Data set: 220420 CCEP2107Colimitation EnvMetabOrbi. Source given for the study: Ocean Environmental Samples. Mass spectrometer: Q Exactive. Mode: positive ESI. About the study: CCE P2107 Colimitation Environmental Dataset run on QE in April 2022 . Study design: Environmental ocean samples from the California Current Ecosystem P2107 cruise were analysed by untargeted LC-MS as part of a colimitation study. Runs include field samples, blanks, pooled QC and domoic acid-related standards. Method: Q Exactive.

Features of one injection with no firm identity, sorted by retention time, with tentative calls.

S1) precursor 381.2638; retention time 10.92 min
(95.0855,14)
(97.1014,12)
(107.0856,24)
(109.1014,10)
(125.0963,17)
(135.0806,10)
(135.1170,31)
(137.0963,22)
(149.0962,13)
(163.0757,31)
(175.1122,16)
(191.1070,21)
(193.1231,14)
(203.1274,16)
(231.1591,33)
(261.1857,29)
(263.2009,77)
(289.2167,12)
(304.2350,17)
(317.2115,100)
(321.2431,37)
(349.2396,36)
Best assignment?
Ion C22H37O5+, likely [M+H]+ of C22H36O5; structure open. (p = 0.88).
Assigned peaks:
  m/z 95.0855 C7H11+
  m/z 97.1014 C7H13+
  m/z 107.0856 C8H11+
  m/z 109.1014 C8H13+
  m/z 125.0963 C8H13O+
  m/z 135.0806 C9H11O+
  m/z 135.1170 C10H15+
  m/z 137.0963 C9H13O+
  m/z 149.0962 C10H13O+
  m/z 163.0757 C10H11O2+
  m/z 175.1122 C12H15O+
  m/z 191.1070 C12H15O2+ (loss of C10H22O3)
  m/z 193.1231 C12H17O2+ (loss of C10H20O3)
  m/z 203.1274 C10H19O4+ (loss of C12H18O)
  m/z 231.1591 C12H23O4+ (loss of C10H14O)
  m/z 261.1857 C17H25O2+ (loss of C5H12O3)
  m/z 263.2009 C17H27O2+ (loss of C5H10O3)
  m/z 289.2167 C19H29O2+ (loss of C3H8O3)
  m/z 317.2115 C20H29O3+ (loss of C2H8O2)
  m/z 321.2431 C20H33O3+ (loss of C2H4O2)

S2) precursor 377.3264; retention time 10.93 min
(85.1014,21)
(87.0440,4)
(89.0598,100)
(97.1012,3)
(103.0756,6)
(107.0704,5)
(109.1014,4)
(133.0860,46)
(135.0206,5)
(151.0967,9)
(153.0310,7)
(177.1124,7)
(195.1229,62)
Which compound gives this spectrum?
Tentatively 2-[2-[2-(2-tridecoxyethoxy)ethoxy]ethoxy]ethanol, CCCCCCCCCCCCCOCCOCCOCCOCCO or a related isomer (C21H44O5, [M+H]+). (p = 0.61).
Assigned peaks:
  m/z 85.1014 C6H13+
  m/z 103.0756 C5H11O2+
  m/z 107.0704 C4H11O3+
  m/z 151.0967 C6H15O4+
  m/z 195.1229 C8H19O5+ (loss of C13H26)
Ranked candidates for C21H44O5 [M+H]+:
  2-[2-[2-(2-tridecoxyethoxy)ethoxy]ethoxy]ethanol, CCCCCCCCCCCCCOCCOCCOCCOCCO, p=0.61
  other, p=0.39

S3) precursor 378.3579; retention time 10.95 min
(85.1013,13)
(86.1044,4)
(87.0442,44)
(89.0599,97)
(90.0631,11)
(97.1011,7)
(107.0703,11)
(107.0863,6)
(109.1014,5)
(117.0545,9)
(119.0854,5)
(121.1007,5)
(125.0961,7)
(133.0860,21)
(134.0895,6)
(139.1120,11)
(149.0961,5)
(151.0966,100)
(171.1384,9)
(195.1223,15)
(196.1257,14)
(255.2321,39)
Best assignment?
Ion C21H48NO4+, likely [M+NH4]+ of C21H44O4; structure open. (p = 0.89).
Assigned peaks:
  m/z 85.1013 C6H13+
  m/z 87.0442 C4H7O2+
  m/z 97.1011 C7H13+
  m/z 107.0703 C4H11O3+
  m/z 107.0863 C8H11+
  m/z 109.1014 C8H13+
  m/z 117.0545 C5H9O3+
  m/z 119.0854 C9H11+
  m/z 121.1007 C9H13+
  m/z 125.0961 C8H13O+
  m/z 139.1120 C9H15O+
  m/z 151.0966 C6H15O4+
  m/z 171.1384 C10H19O2+
Ranked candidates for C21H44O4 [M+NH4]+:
  2-[2-(2-pentadecoxyethoxy)ethoxy]ethanol, CCCCCCCCCCCCCCCOCCOCCOCCO, p=0.51
  other, p=0.49

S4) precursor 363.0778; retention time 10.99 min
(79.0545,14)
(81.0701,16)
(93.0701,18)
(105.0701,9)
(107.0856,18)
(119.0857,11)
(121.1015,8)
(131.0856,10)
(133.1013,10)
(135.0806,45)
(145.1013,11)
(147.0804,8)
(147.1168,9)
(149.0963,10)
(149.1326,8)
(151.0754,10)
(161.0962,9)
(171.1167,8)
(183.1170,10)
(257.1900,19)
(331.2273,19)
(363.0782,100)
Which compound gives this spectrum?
Small ions: 151.0754 C9H11O2+, 149.1326 C11H17+, 149.0963 C10H13O+, 147.1168 C11H15+, 145.1013 C11H13+, 135.0806 C9H11O+, 133.1013 C10H13+, 131.0856 C10H11+, 121.1015 C9H13+, 119.0857 C9H11+, 107.0856 C8H11+, 105.0701 C8H9+, 93.0701 C7H9+, 81.0701 C6H9+, 79.0545 C6H7+.

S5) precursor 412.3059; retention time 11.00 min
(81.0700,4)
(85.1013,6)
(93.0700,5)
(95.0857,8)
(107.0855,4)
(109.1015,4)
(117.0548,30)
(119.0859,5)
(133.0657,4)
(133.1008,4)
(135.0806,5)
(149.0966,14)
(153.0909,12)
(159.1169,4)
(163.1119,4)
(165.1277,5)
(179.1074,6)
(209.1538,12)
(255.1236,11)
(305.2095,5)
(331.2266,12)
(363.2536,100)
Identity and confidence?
Ion C23H42NO5+, likely [M+NH4]+ of C23H38O5; structure open. (p = 0.84).
Assigned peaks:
  m/z 85.1013 C6H13+
  m/z 93.0700 C7H9+
  m/z 95.0857 C7H11+
  m/z 107.0855 C8H11+
  m/z 109.1015 C8H13+
  m/z 117.0548 C5H9O3+
  m/z 119.0859 C9H11+
  m/z 133.1008 C10H13+
  m/z 135.0806 C9H11O+
  m/z 149.0966 C10H13O+
  m/z 153.0909 C9H13O2+
  m/z 159.1169 C12H15+
  m/z 163.1119 C11H15O+
  m/z 165.1277 C11H17O+
  m/z 179.1074 C11H15O2+
  m/z 209.1538 C13H21O2+
  m/z 255.1236 C13H19O5+ (loss of C10H23N)
  m/z 331.2266 C21H31O3+ (loss of C2H11NO2)
  m/z 363.2536 C22H35O4+ (loss of CH7NO)

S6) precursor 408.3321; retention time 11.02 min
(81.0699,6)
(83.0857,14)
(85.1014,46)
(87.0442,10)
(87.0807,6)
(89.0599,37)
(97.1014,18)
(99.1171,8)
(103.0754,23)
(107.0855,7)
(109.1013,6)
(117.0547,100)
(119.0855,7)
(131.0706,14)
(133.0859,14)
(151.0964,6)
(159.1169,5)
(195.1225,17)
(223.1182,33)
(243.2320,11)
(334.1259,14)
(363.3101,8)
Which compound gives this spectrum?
Tentatively methyl 2-[2-[2-(2-dodecoxyethoxy)ethoxy]ethoxy]acetate, CCCCCCCCCCCCOCCOCCOCCOCC(=O)OC or a related isomer (C21H42O6, [M+NH4]+). Class: Carboxylic acids and derivatives. (p = 0.65).
Assigned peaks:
  m/z 81.0699 C6H9+
  m/z 83.0857 C6H11+
  m/z 85.1014 C6H13+
  m/z 87.0442 C4H7O2+
  m/z 87.0807 C5H11O+
  m/z 97.1014 C7H13+
  m/z 99.1171 C7H15+
  m/z 103.0754 C5H11O2+
  m/z 107.0855 C8H11+
  m/z 109.1013 C8H13+
  m/z 117.0547 C5H9O3+
  m/z 119.0855 C9H11+
  m/z 131.0706 C6H11O3+
  m/z 151.0964 C6H15O4+
  m/z 159.1169 C12H15+
  m/z 195.1225 C8H19O5+
  m/z 223.1182 C9H19O6+ (loss of C12H27N)
  m/z 243.2320 C15H31O2+ (loss of C6H15NO4)
  m/z 363.3101 C20H43O5+ (loss of CH3NO)
Ranked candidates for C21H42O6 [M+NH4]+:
  methyl 2-[2-[2-(2-dodecoxyethoxy)ethoxy]ethoxy]acetate, CCCCCCCCCCCCOCCOCCOCCOCC(=O)OC, p=0.65
  other, p=0.35

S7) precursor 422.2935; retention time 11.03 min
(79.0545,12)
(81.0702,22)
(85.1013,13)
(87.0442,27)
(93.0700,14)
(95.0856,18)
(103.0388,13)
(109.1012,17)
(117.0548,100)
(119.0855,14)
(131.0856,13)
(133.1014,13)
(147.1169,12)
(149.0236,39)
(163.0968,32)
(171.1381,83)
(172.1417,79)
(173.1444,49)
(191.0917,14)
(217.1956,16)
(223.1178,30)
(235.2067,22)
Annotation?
Ion C21H44NO5S+, likely [M+NH4]+ of C21H40O5S; structure open. A better scan would help confirm this. (p = 0.79).
Assigned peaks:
  m/z 79.0545 C6H7+
  m/z 81.0702 C6H9+
  m/z 85.1013 C6H13+
  m/z 87.0442 C4H7O2+
  m/z 93.0700 C7H9+
  m/z 95.0856 C7H11+
  m/z 103.0388 C4H7O3+
  m/z 109.1012 C8H13+
  m/z 117.0548 C5H9O3+
  m/z 119.0855 C9H11+
  m/z 131.0856 C10H11+
  m/z 133.1014 C10H13+
  m/z 147.1169 C11H15+
  m/z 163.0968 C7H15O4+
  m/z 171.1381 C10H19O2+
  m/z 191.0917 C8H15O5+
  m/z 217.1956 C16H25+

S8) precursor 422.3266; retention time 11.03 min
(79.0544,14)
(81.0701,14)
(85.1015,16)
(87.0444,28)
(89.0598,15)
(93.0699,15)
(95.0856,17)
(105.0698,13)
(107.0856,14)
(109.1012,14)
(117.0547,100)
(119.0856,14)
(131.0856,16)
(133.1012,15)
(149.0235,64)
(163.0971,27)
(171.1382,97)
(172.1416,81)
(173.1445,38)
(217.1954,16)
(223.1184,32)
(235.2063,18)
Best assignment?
Ion C25H44NO4+, likely [M+NH4]+ of C25H40O4; structure open. A better scan would help confirm this. (p = 0.80).
Assigned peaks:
  m/z 79.0544 C6H7+
  m/z 81.0701 C6H9+
  m/z 85.1015 C6H13+
  m/z 87.0444 C4H7O2+
  m/z 93.0699 C7H9+
  m/z 95.0856 C7H11+
  m/z 105.0698 C8H9+
  m/z 107.0856 C8H11+
  m/z 109.1012 C8H13+
  m/z 117.0547 C5H9O3+
  m/z 119.0856 C9H11+
  m/z 131.0856 C10H11+
  m/z 133.1012 C10H13+
  m/z 149.0235 C8H5O3+
  m/z 163.0971 C7H15O4+
  m/z 171.1382 C10H19O2+
  m/z 217.1954 C16H25+
  m/z 235.2063 C16H27O+ (loss of C9H17NO3)

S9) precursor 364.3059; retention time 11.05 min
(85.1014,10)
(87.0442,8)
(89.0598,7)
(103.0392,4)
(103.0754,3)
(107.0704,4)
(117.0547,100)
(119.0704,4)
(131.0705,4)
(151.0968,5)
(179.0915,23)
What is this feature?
Tentatively methyl 2-[2-(2-dodecoxyethoxy)ethoxy]acetate, CCCCCCCCCCCCOCCOCCOCC(=O)OC or a related isomer (C19H38O5, [M+NH4]+). (p = 0.55).
Assigned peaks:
  m/z 85.1014 C6H13+
  m/z 87.0442 C4H7O2+
  m/z 103.0392 C4H7O3+
  m/z 117.0547 C5H9O3+
  m/z 151.0968 C6H15O4+
  m/z 179.0915 C7H15O5+ (loss of C12H27N)
Ranked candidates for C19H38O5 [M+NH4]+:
  methyl 2-[2-(2-dodecoxyethoxy)ethoxy]acetate, CCCCCCCCCCCCOCCOCCOCC(=O)OC, p=0.55
  other, p=0.45

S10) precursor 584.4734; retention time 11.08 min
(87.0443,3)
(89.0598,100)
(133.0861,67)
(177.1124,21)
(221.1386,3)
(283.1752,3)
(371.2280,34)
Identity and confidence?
Tentatively CCCCCCCCCCCCCCOCCOCCOCCOCCOCCOCCOCCOCCO or a related isomer (C30H62O9, [M+NH4]+). (p = 0.60).
Assigned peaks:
  m/z 89.0598 C4H9O2+
  m/z 133.0861 C6H13O3+
  m/z 177.1124 C8H17O4+
  m/z 371.2280 C16H35O9+
Ranked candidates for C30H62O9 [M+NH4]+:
  CCCCCCCCCCCCCCOCCOCCOCCOCCOCCOCCOCCOCCO, p=0.60
  other, p=0.40

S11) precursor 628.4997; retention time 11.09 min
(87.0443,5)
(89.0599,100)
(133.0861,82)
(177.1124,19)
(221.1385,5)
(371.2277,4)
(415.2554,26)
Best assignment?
Tentatively CCCCCCCCCCCCCCOCCOCCOCCOCCOCCOCCOCCOCCOCCO or a related isomer (C32H66O10, [M+NH4]+). Class: Organooxygen compounds. (p = 0.65).
Assigned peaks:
  m/z 87.0443 C4H7O2+
  m/z 89.0599 C4H9O2+
  m/z 133.0861 C6H13O3+
  m/z 177.1124 C8H17O4+
  m/z 221.1385 C10H21O5+
Ranked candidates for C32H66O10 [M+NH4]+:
  CCCCCCCCCCCCCCOCCOCCOCCOCCOCCOCCOCCOCCOCCO, p=0.65
  other, p=0.35

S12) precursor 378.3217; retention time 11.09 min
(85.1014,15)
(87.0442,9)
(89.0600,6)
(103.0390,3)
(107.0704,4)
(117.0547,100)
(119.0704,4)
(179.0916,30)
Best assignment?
Tentatively methyl 2-[2-(2-tridecoxyethoxy)ethoxy]acetate, CCCCCCCCCCCCCOCCOCCOCC(=O)OC or a related isomer (C20H40O5, [M+NH4]+). (p = 0.54).
Assigned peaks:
  m/z 85.1014 C6H13+
  m/z 87.0442 C4H7O2+
  m/z 107.0704 C4H11O3+
  m/z 117.0547 C5H9O3+
  m/z 119.0704 C5H11O3+
  m/z 179.0916 C7H15O5+ (loss of C13H29N)
Ranked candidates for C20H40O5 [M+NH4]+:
  methyl 2-[2-(2-tridecoxyethoxy)ethoxy]acetate, CCCCCCCCCCCCCOCCOCCOCC(=O)OC, p=0.54
  other, p=0.46

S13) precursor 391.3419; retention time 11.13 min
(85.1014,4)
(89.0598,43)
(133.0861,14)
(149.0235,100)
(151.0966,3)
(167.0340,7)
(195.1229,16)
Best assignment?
The ion is C22H47O5+.

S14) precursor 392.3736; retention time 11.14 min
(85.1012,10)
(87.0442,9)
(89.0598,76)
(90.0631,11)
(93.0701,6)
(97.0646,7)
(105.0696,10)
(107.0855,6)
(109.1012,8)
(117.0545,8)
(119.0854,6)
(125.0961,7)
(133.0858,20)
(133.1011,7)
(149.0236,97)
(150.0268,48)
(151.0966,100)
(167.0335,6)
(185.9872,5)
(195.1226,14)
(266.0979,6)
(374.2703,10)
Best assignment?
[M+NH4]+ of C22H46O4; probably 2-[2-(2-hexadecoxyethoxy)ethoxy]ethanol, CCCCCCCCCCCCCCCCOCCOCCOCCO or a near isomer. (p = 0.70).
Assigned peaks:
  m/z 85.1012 C6H13+
  m/z 87.0442 C4H7O2+
  m/z 93.0701 C7H9+
  m/z 97.0646 C6H9O+
  m/z 105.0696 C8H9+
  m/z 107.0855 C8H11+
  m/z 109.1012 C8H13+
  m/z 117.0545 C5H9O3+
  m/z 119.0854 C9H11+
  m/z 125.0961 C8H13O+
  m/z 133.1011 C10H13+
  m/z 151.0966 C6H15O4+
Ranked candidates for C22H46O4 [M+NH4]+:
  2-[2-(2-hexadecoxyethoxy)ethoxy]ethanol, CCCCCCCCCCCCCCCCOCCOCCOCCO, p=0.70
  other, p=0.30

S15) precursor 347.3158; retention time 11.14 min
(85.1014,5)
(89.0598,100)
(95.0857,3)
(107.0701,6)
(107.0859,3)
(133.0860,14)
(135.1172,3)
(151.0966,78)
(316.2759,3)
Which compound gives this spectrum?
[M+H]+ of C20H42O4; probably 2-[2-(2-tetradecoxyethoxy)ethoxy]ethanol, CCCCCCCCCCCCCCOCCOCCOCCO or a near isomer. Class: Organooxygen compounds. (p = 0.71).
Assigned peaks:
  m/z 85.1014 C6H13+
  m/z 107.0701 C4H11O3+
  m/z 151.0966 C6H15O4+ (loss of C14H28)
Ranked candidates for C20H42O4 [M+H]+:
  2-[2-(2-tetradecoxyethoxy)ethoxy]ethanol, CCCCCCCCCCCCCCOCCOCCOCCO, p=0.71
  other, p=0.29

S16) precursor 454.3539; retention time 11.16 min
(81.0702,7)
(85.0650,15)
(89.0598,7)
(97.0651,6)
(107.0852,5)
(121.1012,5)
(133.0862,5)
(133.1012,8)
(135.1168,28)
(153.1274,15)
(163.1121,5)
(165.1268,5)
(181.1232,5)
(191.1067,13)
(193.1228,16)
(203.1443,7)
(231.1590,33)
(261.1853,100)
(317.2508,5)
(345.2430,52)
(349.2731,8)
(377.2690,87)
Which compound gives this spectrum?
Small ions: 163.1121 C11H15O+, 153.1274 C10H17O+, 135.1168 C10H15+, 133.1012 C10H13+, 121.1012 C9H13+, 97.0651 C6H9O+, 89.0598 C4H9O2+, 85.0650 C5H9O+, 81.0702 C6H9+. Tentative formulas, best first: C26H48NO5+ 0.19.

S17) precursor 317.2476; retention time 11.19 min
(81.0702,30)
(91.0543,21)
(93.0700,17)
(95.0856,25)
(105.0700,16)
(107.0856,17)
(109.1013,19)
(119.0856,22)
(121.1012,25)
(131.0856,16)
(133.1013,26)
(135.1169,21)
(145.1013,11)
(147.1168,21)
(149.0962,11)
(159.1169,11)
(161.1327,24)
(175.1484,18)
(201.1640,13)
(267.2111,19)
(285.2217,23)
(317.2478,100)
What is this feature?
Tentatively the lipid FA 20:5 methyl ester (C21H32O2, [M+H]+). (p = 0.58).
Assigned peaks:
  m/z 81.0702 C6H9+
  m/z 91.0543 C7H7+
  m/z 93.0700 C7H9+
  m/z 95.0856 C7H11+
  m/z 105.0700 C8H9+
  m/z 107.0856 C8H11+
  m/z 109.1013 C8H13+
  m/z 119.0856 C9H11+ (loss of C12H22O2)
  m/z 121.1012 C9H13+ (loss of C12H20O2)
  m/z 131.0856 C10H11+ (loss of C11H22O2)
  m/z 133.1013 C10H13+ (loss of C11H20O2)
  m/z 135.1169 C10H15+ (loss of C11H18O2)
  m/z 145.1013 C11H13+ (loss of C10H20O2)
  m/z 147.1168 C11H15+ (loss of C10H18O2)
  m/z 149.0962 C10H13O+ (loss of C11H20O)
  m/z 159.1169 C12H15+ (loss of C9H18O2)
  m/z 161.1327 C12H17+ (loss of C9H16O2)
  m/z 175.1484 C13H19+ (loss of C8H14O2)
  m/z 201.1640 C15H21+ (loss of C6H12O2)
  m/z 267.2111 C20H27+ (loss of CH6O2)
  m/z 285.2217 C20H29O+ (loss of CH4O)
  m/z 317.2478 C21H33O2+ precursor

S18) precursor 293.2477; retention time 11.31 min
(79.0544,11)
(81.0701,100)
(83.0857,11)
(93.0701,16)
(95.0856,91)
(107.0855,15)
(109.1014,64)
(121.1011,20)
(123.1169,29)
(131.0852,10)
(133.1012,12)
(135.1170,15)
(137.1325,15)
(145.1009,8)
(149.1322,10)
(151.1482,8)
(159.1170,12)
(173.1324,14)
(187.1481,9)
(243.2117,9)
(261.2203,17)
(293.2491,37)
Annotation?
Tentatively the lipid FA 18:3 methyl ester (C19H32O2, [M+H]+). (p = 0.53).
Assigned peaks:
  m/z 79.0544 C6H7+
  m/z 81.0701 C6H9+
  m/z 83.0857 C6H11+
  m/z 93.0701 C7H9+
  m/z 95.0856 C7H11+ (loss of C12H22O2)
  m/z 107.0855 C8H11+ (loss of C11H22O2)
  m/z 109.1014 C8H13+ (loss of C11H20O2)
  m/z 121.1011 C9H13+ (loss of C10H20O2)
  m/z 123.1169 C9H15+ (loss of C10H18O2)
  m/z 131.0852 C10H11+ (loss of C9H22O2)
  m/z 133.1012 C10H13+ (loss of C9H20O2)
  m/z 135.1170 C10H15+ (loss of C9H18O2)
  m/z 137.1325 C10H17+ (loss of C9H16O2)
  m/z 145.1009 C11H13+ (loss of C8H20O2)
  m/z 149.1322 C11H17+ (loss of C8H16O2)
  m/z 151.1482 C11H19+ (loss of C8H14O2)
  m/z 159.1170 C12H15+ (loss of C7H18O2)
  m/z 243.2117 C18H27+ (loss of CH6O2)
  m/z 293.2491 C19H33O2+ precursor

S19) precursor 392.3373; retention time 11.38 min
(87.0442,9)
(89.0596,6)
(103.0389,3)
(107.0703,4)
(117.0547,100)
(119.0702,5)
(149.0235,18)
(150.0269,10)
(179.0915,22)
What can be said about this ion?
Ion C21H46NO5+, likely [M+NH4]+ of C21H42O5; structure open. (p = 0.85).
Assigned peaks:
  m/z 87.0442 C4H7O2+
  m/z 107.0703 C4H11O3+
  m/z 117.0547 C5H9O3+
  m/z 119.0702 C5H11O3+
  m/z 179.0915 C7H15O5+
Ranked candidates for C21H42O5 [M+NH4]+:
  CCCCCCCCCCCCCCOCCOCCOCC(=O)OC (in silico), p=0.17
  other, p=0.83

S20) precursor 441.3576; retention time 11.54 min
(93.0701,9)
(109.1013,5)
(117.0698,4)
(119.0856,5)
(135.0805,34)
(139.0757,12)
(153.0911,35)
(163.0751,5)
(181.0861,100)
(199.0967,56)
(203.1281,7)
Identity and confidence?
Ion C26H49O5+, likely [M+H]+ of C26H48O5; structure open. (p = 0.88).
Assigned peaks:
  m/z 93.0701 C7H9+
  m/z 109.1013 C8H13+
  m/z 119.0856 C9H11+
  m/z 135.0805 C9H11O+
  m/z 139.0757 C8H11O2+
  m/z 153.0911 C9H13O2+
  m/z 163.0751 C10H11O2+
  m/z 181.0861 C10H13O3+
  m/z 199.0967 C10H15O4+
  m/z 203.1281 C10H19O4+

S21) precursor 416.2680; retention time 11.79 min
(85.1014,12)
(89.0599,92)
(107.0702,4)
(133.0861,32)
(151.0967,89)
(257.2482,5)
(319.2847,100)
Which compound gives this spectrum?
[M+NH4]+ of C18H38O7S; probably 2-[2-(2-dodecoxyethoxy)ethoxy]ethyl hydrogen sulfate, CCCCCCCCCCCCOCCOCCOCCOS(=O)(=O)O or a near isomer. Class: Organic sulfuric acids and derivatives. (p = 0.70).
Assigned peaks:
  m/z 85.1014 C6H13+
  m/z 89.0599 C4H9O2+
  m/z 133.0861 C6H13O3+
  m/z 151.0967 C6H15O4+
  m/z 257.2482 C16H33O2+ (loss of C2H9NO5S)
  m/z 319.2847 C18H39O4+ (loss of H3NO3S)
Ranked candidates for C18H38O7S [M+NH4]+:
  2-[2-(2-dodecoxyethoxy)ethoxy]ethyl hydrogen sulfate, CCCCCCCCCCCCOCCOCCOCCOS(=O)(=O)O, p=0.70
  other, p=0.30

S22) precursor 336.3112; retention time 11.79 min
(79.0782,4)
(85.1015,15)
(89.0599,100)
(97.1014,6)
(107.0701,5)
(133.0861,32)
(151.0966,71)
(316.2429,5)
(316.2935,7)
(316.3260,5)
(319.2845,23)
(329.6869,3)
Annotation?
[M+NH4]+ of C18H38O4; probably Triethylene Glycol Monododecyl Ether, CCCCCCCCCCCCOCCOCCOCCO or a near isomer. (p = 0.72).
Assigned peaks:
  m/z 85.1015 C6H13+
  m/z 97.1014 C7H13+
  m/z 107.0701 C4H11O3+
  m/z 151.0966 C6H15O4+ (loss of C12H27N)
  m/z 319.2845 C18H39O4+ (loss of NH3)
Ranked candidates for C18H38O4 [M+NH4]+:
  Triethylene Glycol Monododecyl Ether, CCCCCCCCCCCCOCCOCCOCCO, p=0.72
  2-[2-[2-(10-methylundecoxy)ethoxy]ethoxy]ethanol, CC(C)CCCCCCCCCOCCOCCOCCO, p=0.06
  2-[2-[2-(3-methylundecoxy)ethoxy]ethoxy]ethanol, CCCCCCCCC(C)CCOCCOCCOCCO, p=0.05
  2-[2-[2-(9-methylundecoxy)ethoxy]ethoxy]ethanol, CCC(C)CCCCCCCCOCCOCCOCCO, p=0.04
  2-[2-[2-(5-methylundecoxy)ethoxy]ethoxy]ethanol, CCCCCCC(C)CCCCOCCOCCOCCO, p=0.03
  other, p=0.10
